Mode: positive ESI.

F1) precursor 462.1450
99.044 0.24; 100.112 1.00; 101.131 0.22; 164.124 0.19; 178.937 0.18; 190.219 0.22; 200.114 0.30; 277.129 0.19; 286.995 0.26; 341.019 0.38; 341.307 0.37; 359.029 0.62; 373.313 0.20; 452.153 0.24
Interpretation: Small ions: 100.112 C6H14N+, 99.044 C5H7O2+. RT 857 s.

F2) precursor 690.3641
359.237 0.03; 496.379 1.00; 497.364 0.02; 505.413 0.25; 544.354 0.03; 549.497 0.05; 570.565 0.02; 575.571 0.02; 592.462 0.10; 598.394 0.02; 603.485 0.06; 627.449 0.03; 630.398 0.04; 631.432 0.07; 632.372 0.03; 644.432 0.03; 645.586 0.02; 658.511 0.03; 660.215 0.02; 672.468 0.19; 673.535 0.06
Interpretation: Candidate ion formulas, none certain: C37H56NO9S+ (48% of fragment height). RT 976 s.

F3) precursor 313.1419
91.054 0.30 C7H7+; 95.085 0.14 C7H11+; 97.101 0.05 C7H13+; 101.059 0.40 C5H9O2+; 109.101 0.17 C8H13+; 111.044 1.00 C6H7O2+; 123.079 0.14; 123.116 0.08 C9H15+; 129.054 0.65 C6H9O3+; 135.116 0.06 C10H15+; 137.131 0.06; 149.023 0.19 C8H5O3+; 151.075 0.06 C9H11O2+; 154.121 0.10; 155.117 0.37; 169.085 0.05 C9H13O3+; 171.148 0.09; 181.008 0.10; 181.082 0.06; 183.101 0.39 C10H15O3+; 219.077 0.14; 227.199 0.13; 237.167 0.08; 247.119 0.07; 253.196 0.07; 281.159 0.07; 295.169 0.15; 295.202 0.11
Interpretation: Tentative composition C19H21O4+. RT 197 s.

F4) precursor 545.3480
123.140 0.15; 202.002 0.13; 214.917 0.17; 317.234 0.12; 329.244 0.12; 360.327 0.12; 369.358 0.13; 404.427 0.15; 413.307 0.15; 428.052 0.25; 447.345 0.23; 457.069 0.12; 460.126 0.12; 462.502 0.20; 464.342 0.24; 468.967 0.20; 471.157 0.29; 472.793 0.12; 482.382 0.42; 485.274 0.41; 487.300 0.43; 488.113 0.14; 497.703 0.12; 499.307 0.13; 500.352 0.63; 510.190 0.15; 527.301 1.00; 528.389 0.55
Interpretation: Precursor loses C2H6O to 499.307, C5H8O4 to 413.307. RT 504 s.

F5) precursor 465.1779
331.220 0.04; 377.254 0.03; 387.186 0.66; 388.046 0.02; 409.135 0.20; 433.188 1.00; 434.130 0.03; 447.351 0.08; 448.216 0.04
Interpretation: Candidate ion formulas, none certain: C16H33O15+ (48% of fragment height). RT 888 s.

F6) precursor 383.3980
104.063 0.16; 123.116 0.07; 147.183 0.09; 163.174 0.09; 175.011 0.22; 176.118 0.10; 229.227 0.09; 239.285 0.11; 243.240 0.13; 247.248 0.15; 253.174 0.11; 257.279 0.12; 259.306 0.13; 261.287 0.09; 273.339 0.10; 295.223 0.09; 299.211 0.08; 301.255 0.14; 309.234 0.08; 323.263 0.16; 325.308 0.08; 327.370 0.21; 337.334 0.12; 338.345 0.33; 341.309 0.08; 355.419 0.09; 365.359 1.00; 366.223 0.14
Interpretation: Small ions: 123.116 C9H15+. RT 1957 s.

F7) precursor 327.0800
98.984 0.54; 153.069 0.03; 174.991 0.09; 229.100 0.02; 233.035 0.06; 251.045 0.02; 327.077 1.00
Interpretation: Candidate ion formulas, none certain: C16H20ClO3S+ (62% of fragment height). RT 371 s.

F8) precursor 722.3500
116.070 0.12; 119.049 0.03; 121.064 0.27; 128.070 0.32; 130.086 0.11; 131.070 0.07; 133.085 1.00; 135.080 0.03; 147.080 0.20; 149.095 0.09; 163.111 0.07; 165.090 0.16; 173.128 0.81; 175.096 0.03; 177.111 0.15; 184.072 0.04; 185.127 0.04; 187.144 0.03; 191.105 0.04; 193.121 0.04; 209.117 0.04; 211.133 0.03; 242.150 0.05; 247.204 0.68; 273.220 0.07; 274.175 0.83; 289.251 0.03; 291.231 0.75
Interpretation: Small ions: 163.111 C11H15O+, 149.095 C10H13O+, 133.085 C6H13O3+, 131.070 C6H11O3+, 130.086 C6H12NO2+, 128.070 C6H10NO2+, 121.064 C8H9O+, 116.070 C5H10NO2+. RT 772 s.

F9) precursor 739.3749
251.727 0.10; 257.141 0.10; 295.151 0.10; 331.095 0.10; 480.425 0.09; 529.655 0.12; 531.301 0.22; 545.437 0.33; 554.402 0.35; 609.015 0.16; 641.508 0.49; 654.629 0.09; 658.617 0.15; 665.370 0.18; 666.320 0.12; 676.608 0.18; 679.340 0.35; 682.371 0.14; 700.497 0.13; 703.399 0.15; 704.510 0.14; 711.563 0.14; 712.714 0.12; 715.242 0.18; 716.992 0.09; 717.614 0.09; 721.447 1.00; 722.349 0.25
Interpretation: Precursor loses NH3 to 722.349, HCl to 703.399. RT 539 s.

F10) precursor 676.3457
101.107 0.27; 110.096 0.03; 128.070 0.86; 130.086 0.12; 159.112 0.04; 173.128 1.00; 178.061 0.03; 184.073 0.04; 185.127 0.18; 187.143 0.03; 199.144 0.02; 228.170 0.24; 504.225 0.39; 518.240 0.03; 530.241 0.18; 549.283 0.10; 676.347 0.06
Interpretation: Small ions: 130.086 C6H12NO2+, 128.070 C6H10NO2+, 101.107 C5H13N2+. RT 748 s.

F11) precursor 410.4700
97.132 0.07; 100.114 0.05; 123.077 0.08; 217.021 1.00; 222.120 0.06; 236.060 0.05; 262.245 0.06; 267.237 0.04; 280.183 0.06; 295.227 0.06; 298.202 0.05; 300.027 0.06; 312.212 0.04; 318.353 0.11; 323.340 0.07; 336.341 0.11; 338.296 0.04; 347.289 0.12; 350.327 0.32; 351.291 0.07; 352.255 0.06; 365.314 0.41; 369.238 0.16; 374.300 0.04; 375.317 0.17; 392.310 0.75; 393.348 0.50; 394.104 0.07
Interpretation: Tentative composition C28H60N+. Much of the strong signal is not assigned to this ion. RT 1509 s.

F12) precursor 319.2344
116.070 0.23 C5H10NO2+; 187.144 1.00 C9H19N2O2+; 319.233 0.16 C14H31N4O4+ (precursor)
Interpretation: Likely formula C14H30N4O4 ([M+H]+, ion C14H31N4O4+). RT 294 s.
Candidates for C14H30N4O4 [M+H]+, with the chance of each: COC(=O)NCCCNCCCCNCCCNC(=O)OC (in silico), p=0.20; none of these, p=0.80

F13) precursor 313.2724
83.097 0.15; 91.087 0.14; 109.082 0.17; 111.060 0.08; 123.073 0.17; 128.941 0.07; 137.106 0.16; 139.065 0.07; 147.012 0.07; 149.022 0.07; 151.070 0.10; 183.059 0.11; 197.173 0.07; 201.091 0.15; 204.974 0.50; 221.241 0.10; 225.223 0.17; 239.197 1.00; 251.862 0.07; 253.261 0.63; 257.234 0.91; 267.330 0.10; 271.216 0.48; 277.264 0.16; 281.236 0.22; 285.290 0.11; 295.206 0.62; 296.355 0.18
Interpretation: Composition C19H37O3+; not identified further. This scan alone may not settle the call. Much of the strong signal is not assigned to this ion. RT 713 s.

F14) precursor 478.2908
337.261 0.35 C20H35NO3+•; 341.290 0.02; 342.307 0.11; 417.373 0.03; 433.347 0.03; 460.282 1.00 C23H43NO6P+ loss of H2O; 461.171 0.04
Interpretation: Tentatively the lipid LPE 18:2 (C23H44NO7P, [M+H]+). This scan alone may not settle the call. RT 863 s.

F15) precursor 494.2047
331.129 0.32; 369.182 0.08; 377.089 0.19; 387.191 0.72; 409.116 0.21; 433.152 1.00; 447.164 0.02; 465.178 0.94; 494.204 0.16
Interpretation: Candidate ion formulas, none certain: C30H28N3O4+ (82% of fragment height). RT 431 s.

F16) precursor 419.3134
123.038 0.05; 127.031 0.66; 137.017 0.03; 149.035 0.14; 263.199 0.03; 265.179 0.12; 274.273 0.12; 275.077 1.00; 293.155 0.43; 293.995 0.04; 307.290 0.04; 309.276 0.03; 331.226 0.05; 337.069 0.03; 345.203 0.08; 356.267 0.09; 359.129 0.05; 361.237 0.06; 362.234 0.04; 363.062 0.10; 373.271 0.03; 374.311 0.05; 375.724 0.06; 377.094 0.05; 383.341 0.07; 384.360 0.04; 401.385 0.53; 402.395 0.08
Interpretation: Tentative composition C26H43O4+. Much of the strong signal is not assigned to this ion. RT 1414 s.

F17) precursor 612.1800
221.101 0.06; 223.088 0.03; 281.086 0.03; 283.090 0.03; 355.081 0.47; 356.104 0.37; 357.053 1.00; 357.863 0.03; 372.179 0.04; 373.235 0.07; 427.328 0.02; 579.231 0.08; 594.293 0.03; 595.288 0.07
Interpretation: Candidate ion formulas, none certain: C27H35NO13P+ (68% of fragment height). RT 117 s.

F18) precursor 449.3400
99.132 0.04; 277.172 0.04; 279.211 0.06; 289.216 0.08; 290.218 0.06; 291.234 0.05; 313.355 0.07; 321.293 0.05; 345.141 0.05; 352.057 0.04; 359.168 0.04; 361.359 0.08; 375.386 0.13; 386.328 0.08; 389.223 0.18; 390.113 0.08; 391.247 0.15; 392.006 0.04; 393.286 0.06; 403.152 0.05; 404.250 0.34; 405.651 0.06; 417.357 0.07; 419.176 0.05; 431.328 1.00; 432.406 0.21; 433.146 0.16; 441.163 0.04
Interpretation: Tentative composition C31H45O2+. RT 1723 s.

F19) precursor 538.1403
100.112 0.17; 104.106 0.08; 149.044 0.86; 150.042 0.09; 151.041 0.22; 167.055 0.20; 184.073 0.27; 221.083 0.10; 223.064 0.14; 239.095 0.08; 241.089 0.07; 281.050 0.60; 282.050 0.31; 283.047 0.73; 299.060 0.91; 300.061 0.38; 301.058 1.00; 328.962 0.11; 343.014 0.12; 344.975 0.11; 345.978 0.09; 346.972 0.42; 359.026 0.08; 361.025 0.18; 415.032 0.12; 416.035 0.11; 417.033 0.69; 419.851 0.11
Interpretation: Small ions: 104.106 C5H14NO+, 100.112 C6H14N+. RT 1636 s.

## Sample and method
Species: Mus musculus
Mass spectrometer: LTQ Orbitrap Velos
Sample metadata: time: 4 days; method: lipidomics LC-MS/MS positive mode, LTQ Orbitrap Velos; material: lung
Study: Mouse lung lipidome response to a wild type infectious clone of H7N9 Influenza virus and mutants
Tags: omics, lipidomics, H7N9
